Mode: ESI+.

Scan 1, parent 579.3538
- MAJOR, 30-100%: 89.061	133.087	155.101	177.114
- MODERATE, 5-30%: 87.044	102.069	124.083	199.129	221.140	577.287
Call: Tentative composition C32H51O9+. This scan alone may not settle the call. Elutes at 3.9 min.

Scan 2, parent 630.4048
- MAJOR, 30-100%: 199.134 [C14H17N+•]	630.405 [C29H60NO13+ precursor]
- MODERATE, 5-30%: 89.061	133.087	177.115	200.139	331.207 [C24H27O+]	595.366 [C29H55O12+ (H2O + NH3 lost)]
- MINOR, 0-5%: 87.045 [C4H7O2+]	596.368
Call: Tentative composition C29H60NO13+. Elutes at 4.1 min.

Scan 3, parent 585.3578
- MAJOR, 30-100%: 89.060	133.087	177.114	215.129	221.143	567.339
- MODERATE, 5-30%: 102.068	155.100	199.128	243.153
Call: Fragments with one fitting formula: 89.060 C4H9O2+. Possible markers: 89.060 (polyethylene glycol unit). Elutes at 3.9 min.

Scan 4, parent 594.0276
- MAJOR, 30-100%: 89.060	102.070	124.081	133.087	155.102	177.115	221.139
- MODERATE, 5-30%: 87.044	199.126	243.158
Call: Fragments with one fitting formula: 89.060 C4H9O2+, 87.044 C4H7O2+. Possible markers: 89.060 (polyethylene glycol unit). Elutes at 3.9 min.

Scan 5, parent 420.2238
- MAJOR, 30-100%: 283.155 [C15H23O5+]	343.178
- MODERATE, 5-30%: 91.054 [C7H7+]	109.066	121.102 [C9H13+]	145.105	163.115	223.134 [C16H17N+•]	284.158	301.159
Call: Tentative composition C19H34NO9+. Elutes at 4.1 min.

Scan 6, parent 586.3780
- MAJOR, 30-100%: 133.087	199.134 [C14H17N+•]	586.378 [C27H56NO12+ precursor]
- MODERATE, 5-30%: 89.061 [C4H9O2+]	124.081	166.091	177.113	200.137	221.141 [C13H19NO2+•]	551.345 [C27H51O11+ (H2O + NH3 lost)]
Call: Tentative composition C27H56NO12+. This scan alone may not settle the call. Elutes at 4.1 min.

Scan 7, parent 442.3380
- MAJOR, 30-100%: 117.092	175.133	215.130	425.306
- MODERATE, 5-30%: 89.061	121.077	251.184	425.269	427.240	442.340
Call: Tentative composition C21H48NO8+. Elutes at 4.0 min.

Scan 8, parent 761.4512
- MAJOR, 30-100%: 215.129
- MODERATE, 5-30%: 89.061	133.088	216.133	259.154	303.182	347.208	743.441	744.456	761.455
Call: Ion formula C35H69O17+; adduct and structure open. This scan alone may not settle the call. Elutes at 4.0 min.

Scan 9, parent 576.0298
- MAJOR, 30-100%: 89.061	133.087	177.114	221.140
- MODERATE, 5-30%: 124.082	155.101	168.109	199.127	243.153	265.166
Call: Fragments with one fitting formula: 89.061 C4H9O2+. Possible markers: 89.061 (polyethylene glycol unit). Elutes at 3.9 min.

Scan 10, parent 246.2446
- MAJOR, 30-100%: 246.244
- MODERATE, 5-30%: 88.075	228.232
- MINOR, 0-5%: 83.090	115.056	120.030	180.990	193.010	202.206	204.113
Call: No annotation. Elutes at 4.1 min.

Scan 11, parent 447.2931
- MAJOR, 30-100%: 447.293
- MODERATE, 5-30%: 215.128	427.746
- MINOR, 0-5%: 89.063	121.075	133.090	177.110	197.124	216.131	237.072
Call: Tentative composition C21H44NaO8+. This ion alone may not settle the call. Elutes at 4.1 min.

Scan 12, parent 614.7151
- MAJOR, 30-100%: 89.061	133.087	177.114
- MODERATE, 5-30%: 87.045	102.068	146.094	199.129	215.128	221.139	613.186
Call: Fragments with one fitting formula: 89.061 C4H9O2+. Possible markers: 89.061 (polyethylene glycol unit). Elutes at 3.9 min.

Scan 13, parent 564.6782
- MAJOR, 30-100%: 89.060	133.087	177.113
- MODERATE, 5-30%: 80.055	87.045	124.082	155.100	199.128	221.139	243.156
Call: Fragments with one fitting formula: 89.060 C4H9O2+, 87.045 C4H7O2+. Possible markers: 89.060 (polyethylene glycol unit). Elutes at 3.9 min.

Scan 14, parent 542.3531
- MAJOR, 30-100%: 199.134 [C14H17N+•]
- MODERATE, 5-30%: 87.044 [C4H7O2+]	89.060 [C4H9O2+]	124.082	133.087	155.100	177.114	200.137	507.320	542.352 [C25H52NO11+ precursor]
Call: Tentative composition C25H52NO11+. Elutes at 4.0 min.

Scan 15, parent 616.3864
- MAJOR, 30-100%: 89.061	133.086	177.114	229.144 [C12H21O4+]
- MODERATE, 5-30%: 124.082	199.133 [C11H19O3+]	221.139 [C10H21O5+]	243.155	581.357	599.359 [C28H55O13+ (NH3 lost)]
Call: Tentative composition C28H58NO13+. This scan alone may not settle the call. Elutes at 4.1 min.

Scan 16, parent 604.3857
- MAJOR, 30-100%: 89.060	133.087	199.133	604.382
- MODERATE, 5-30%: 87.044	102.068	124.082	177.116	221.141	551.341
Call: Fragments with one fitting formula: 89.060 C4H9O2+, 87.044 C4H7O2+. Possible markers: 89.060 (polyethylene glycol unit). Elutes at 4.1 min.

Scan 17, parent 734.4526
- MAJOR, 30-100%: 215.129 [C14H17NO+•]	734.453 [C33H68NO16+ precursor]
- MODERATE, 5-30%: 89.061	133.086	216.132	259.156 [C16H21NO2+•]	303.181 [C15H27O6+]	347.209	717.427 [C33H65O16+ (NH3 lost)]
- MINOR, 0-5%: 699.413 [C33H63O15+ (H2O + NH3 lost)]
Call: Tentative composition C33H68NO16+. Elutes at 3.9 min.

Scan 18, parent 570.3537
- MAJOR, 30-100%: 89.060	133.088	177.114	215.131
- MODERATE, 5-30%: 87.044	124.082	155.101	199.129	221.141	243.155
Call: Fragments with one fitting formula: 89.060 C4H9O2+, 87.044 C4H7O2+. Possible markers: 89.060 (polyethylene glycol unit). Elutes at 3.9 min.

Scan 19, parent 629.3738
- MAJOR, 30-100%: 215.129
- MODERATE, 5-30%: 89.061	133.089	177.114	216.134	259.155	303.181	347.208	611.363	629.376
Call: Tentative composition C29H57O14+. This scan alone may not settle the call. Elutes at 3.9 min.

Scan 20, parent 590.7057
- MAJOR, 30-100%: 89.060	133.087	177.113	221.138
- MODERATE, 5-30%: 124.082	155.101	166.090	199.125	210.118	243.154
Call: Fragments with one fitting formula: 89.060 C4H9O2+. Possible markers: 89.060 (polyethylene glycol unit). Elutes at 3.9 min.

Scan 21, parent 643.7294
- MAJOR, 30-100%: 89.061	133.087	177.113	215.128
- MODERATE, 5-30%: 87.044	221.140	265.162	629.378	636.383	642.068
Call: Fragments with one fitting formula: 87.044 C4H7O2+. Elutes at 3.9 min.

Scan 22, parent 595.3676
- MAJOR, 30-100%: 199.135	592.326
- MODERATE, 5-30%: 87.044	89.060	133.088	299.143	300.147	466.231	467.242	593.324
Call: Fragments with one fitting formula: 89.060 C4H9O2+, 87.044 C4H7O2+. Elutes at 4.2 min.

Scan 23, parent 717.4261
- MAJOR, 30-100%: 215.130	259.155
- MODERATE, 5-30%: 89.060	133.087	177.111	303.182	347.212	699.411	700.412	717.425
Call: Ion formula C33H65O16+; adduct and structure open. This scan alone may not settle the call. Much of the strong signal is not assigned to this ion. Elutes at 3.9 min.

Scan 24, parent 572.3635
- MAJOR, 30-100%: 89.061	133.087	229.145 [C15H19NO+•]	572.365 [C26H54NO12+ precursor]
- MODERATE, 5-30%: 166.092	177.114	221.139 [C10H21O5+]	317.198	537.325 [C26H49O11+ (H2O + NH3 lost)]	555.336 [C26H51O12+ (NH3 lost)]
Call: Tentative composition C26H54NO12+. This scan alone may not settle the call. Elutes at 4.0 min.

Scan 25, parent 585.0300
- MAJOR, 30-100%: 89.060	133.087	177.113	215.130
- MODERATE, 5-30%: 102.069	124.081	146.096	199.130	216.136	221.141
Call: Fragments with one fitting formula: 146.096 C10H12N+, 89.060 C4H9O2+. Possible markers: 89.060 (polyethylene glycol unit). Elutes at 3.9 min.

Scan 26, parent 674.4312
- MAJOR, 30-100%: 199.134 [C14H17N+•]	674.433 [C31H64NO14+ precursor]
- MODERATE, 5-30%: 89.061	133.087	177.113	200.136	639.393 [C31H59O13+ (H2O + NH3 lost)]
- MINOR, 0-5%: 155.102	331.212 [C17H31O6+]	640.399
Call: Tentative composition C31H64NO14+. This scan alone may not settle the call. Elutes at 4.2 min.

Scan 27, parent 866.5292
- MAJOR, 30-100%: 89.060 [C4H9O2+]	215.130 [C14H17NO+•]	259.157 [C16H21NO2+•]	866.531 [C39H80NO19+ precursor]
- MODERATE, 5-30%: 87.044 [C4H7O2+]	133.088	177.115	216.132	260.156 [C20H20+•]	767.487
Call: Ion formula C39H80NO19+; adduct and structure open. This scan alone may not settle the call. Elutes at 4.1 min.

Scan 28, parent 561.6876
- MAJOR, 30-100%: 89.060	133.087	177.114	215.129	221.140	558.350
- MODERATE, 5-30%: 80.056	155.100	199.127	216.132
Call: Fragments with one fitting formula: 89.060 C4H9O2+. Possible markers: 89.060 (polyethylene glycol unit). Elutes at 3.8 min.

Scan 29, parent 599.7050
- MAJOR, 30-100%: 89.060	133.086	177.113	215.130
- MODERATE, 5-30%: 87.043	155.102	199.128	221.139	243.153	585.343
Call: Fragments with one fitting formula: 89.060 C4H9O2+, 87.043 C4H7O2+. Possible markers: 89.060 (polyethylene glycol unit). Elutes at 3.9 min.

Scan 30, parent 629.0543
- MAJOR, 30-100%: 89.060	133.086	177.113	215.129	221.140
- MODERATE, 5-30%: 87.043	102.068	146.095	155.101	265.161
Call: Fragments with one fitting formula: 146.095 C10H12N+, 89.060 C4H9O2+, 87.043 C4H7O2+. Possible markers: 89.060 (polyethylene glycol unit). Elutes at 3.9 min.

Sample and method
Organism or sample type: Homo sapiens
Mass spectrometer: maXis
Study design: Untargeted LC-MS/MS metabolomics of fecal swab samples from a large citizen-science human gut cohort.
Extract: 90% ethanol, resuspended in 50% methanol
Clinical group: unhealthy (not otherwise specified)
Material: feces
Title: AmericanGut3K dataset
